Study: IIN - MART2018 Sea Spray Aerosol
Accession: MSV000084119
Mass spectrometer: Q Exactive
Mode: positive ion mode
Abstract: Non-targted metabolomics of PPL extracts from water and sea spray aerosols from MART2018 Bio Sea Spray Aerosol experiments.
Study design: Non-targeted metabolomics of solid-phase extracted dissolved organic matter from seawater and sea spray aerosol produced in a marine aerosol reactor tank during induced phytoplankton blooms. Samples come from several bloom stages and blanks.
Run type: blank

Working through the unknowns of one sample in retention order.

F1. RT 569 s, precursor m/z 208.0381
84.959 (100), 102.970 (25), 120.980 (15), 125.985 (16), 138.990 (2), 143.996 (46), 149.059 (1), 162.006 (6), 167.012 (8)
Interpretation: Reads as calcium adduct ion (CaC7H10N3O2+). Estimated probability 0.80.

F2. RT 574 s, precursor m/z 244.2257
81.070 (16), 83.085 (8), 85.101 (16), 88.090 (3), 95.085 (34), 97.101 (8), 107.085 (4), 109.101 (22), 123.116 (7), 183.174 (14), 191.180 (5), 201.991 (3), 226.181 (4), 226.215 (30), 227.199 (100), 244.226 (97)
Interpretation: Tentatively N-lauroylethanolamine, CCCCCCCCCCCC(=O)NCCO or a related isomer (C14H29NO2, [M+H]+). Estimated probability 0.52.
Ranked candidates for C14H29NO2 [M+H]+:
  N-lauroylethanolamine, CCCCCCCCCCCC(=O)NCCO (52%)
  N-(3-hydroxypropyl)undecanamide, CCCCCCCCCCC(=O)NCCCO (11%)
  2-aminoethyl dodecanoate, CCCCCCCCCCCC(=O)OCCN (5%)
  not listed (32%)
Fragment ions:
  m/z 244.226 precursor
  m/z 227.199 C14H27O2+ (NH3 lost)
  m/z 226.215 C14H28NO+ (H2O lost)
  m/z 183.174 C12H23O+ (C2H7NO lost)
  m/z 123.116 C9H15+
  m/z 109.101 C8H13+
  m/z 97.101 C7H13+
  m/z 95.085 C7H11+
  m/z 85.101 C6H13+
  m/z 83.085 C6H11+
  m/z 81.070 C6H9+

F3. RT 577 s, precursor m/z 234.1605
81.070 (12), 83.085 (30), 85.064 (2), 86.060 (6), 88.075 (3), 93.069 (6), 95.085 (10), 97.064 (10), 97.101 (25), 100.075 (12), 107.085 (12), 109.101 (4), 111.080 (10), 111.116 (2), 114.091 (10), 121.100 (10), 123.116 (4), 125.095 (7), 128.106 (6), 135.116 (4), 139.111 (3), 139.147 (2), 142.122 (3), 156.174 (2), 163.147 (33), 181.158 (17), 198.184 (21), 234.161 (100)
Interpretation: Ion formula probably C12H25ClNO+. Estimated probability 0.79.
Fragment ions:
  m/z 234.161 precursor
  m/z 198.184 C12H24NO+ (HCl lost)
  m/z 156.174 C10H22N+ (C2H3ClO lost)
  m/z 142.122 C8H16NO+ (C4H9Cl lost)
  m/z 139.147 C10H19+ (C2H6ClNO lost)
  m/z 128.106 C7H14NO+
  m/z 125.095 C8H13O+
  m/z 123.116 C9H15+
  m/z 121.100 C9H13+
  m/z 114.091 C6H12NO+
  m/z 111.116 C8H15+
  m/z 111.080 C7H11O+
  m/z 109.101 C8H13+
  m/z 107.085 C8H11+
  m/z 100.075 C5H10NO+
  m/z 97.101 C7H13+
  m/z 97.064 C6H9O+
  m/z 95.085 C7H11+
  m/z 93.069 C7H9+
  m/z 88.075 C4H10NO+
  m/z 86.060 C4H8NO+
  m/z 85.064 C5H9O+
  m/z 83.085 C6H11+
  m/z 81.070 C6H9+

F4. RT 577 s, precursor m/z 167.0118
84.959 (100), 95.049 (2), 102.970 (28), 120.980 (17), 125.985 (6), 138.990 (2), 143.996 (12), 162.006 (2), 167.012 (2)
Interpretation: Reads as inorganic or metal-containing ion. Estimated probability 0.80.

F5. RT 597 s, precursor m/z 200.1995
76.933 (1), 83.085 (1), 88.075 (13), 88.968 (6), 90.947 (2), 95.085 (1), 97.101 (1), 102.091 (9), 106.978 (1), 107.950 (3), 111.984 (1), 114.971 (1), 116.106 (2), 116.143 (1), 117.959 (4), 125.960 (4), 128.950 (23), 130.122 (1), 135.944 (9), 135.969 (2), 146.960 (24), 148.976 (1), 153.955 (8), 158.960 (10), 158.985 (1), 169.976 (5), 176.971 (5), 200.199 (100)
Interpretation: C12H26NO+; most likely C12H25NO as [M+H]+. No structure assigned.

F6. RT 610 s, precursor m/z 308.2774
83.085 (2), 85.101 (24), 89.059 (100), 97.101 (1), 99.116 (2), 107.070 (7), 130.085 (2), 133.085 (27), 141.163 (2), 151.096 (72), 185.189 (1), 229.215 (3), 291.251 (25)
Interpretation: Tentatively 2-[2-(2-decoxyethoxy)ethoxy]ethanol, CCCCCCCCCCOCCOCCOCCO or a related isomer (C16H34O4, [M+NH4]+). Estimated probability 0.56.
Ranked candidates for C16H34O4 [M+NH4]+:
  2-[2-(2-decoxyethoxy)ethoxy]ethanol, CCCCCCCCCCOCCOCCOCCO (56%)
  2-[2-[2-(8-methylnonoxy)ethoxy]ethoxy]ethanol, CC(C)CCCCCCCOCCOCCOCCO (11%)
  not listed (33%)
Fragment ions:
  m/z 291.251 C16H35O4+ (NH3 lost)
  m/z 151.096 C6H15O4+
  m/z 107.070 C4H11O3+
  m/z 85.101 C6H13+

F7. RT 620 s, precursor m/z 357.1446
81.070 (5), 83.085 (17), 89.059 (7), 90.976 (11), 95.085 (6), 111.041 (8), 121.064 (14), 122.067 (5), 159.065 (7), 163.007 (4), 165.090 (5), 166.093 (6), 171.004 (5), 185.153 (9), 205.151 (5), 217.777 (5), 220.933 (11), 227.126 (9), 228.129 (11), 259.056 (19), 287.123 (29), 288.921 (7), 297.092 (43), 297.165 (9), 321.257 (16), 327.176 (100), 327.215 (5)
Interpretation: Unknown.

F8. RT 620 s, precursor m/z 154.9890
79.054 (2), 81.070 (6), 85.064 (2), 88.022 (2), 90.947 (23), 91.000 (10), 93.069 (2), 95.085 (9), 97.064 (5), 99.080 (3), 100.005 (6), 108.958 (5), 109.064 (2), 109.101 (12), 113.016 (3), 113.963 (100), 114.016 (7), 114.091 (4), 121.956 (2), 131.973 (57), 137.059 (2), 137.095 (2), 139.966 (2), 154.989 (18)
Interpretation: Reads as iron adduct ion (FeC4H7N2O+). Estimated probability 0.92.
